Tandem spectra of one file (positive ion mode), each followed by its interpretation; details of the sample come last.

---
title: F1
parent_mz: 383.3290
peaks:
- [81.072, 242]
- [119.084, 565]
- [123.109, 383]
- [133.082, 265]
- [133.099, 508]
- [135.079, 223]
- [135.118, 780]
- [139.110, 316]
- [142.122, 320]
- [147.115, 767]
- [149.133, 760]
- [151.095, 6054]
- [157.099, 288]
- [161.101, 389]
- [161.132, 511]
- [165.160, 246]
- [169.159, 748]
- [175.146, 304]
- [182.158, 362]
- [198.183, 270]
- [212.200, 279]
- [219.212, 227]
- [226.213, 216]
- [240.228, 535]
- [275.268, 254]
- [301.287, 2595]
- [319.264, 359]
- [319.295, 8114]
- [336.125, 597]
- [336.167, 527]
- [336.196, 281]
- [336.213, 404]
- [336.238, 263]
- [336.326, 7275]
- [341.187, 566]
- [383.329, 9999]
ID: Small ions: 169.159 C11H21O+, 161.132 C12H17+, 149.133 C11H17+, 119.084 C9H11+. No confident formula. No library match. It comes off at 2.0 min.

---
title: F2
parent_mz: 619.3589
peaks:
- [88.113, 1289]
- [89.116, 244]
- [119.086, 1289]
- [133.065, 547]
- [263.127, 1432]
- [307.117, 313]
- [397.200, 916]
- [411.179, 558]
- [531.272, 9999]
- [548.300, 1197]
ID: Small ions: 119.086 C9H11+, 88.113 C5H14N+. No confident formula. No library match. It comes off at 2.2 min.

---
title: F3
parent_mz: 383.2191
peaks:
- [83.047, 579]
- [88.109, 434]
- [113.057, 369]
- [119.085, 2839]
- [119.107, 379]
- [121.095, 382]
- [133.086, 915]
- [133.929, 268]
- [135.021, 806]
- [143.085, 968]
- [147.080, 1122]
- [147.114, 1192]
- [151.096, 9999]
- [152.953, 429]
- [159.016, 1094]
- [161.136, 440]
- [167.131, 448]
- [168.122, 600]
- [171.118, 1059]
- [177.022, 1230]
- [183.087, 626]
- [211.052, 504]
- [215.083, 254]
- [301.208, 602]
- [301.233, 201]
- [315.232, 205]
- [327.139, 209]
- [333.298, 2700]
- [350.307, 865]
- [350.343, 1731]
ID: Small ions: 143.085 C11H11+, 133.086 C6H13O3+, 119.085 C9H11+. No confident formula. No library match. It comes off at 2.3 min.

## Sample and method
Source: Homo sapiens
Material: plasma
Dataset: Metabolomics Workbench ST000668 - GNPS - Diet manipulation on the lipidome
